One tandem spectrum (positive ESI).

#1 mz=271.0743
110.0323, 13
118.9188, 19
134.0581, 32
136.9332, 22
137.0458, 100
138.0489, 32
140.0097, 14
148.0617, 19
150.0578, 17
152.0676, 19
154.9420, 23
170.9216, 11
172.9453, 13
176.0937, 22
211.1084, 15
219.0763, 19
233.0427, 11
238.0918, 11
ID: Tentative formulas, best first: C11H15N2O4S+, score 0.14. RT = 0.5 min

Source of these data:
Source: Mus musculus
Instrument: maXis
Preparation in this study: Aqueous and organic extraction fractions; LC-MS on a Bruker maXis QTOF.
Sample: extract: aqueous
Project: Mouse dataset
Accession: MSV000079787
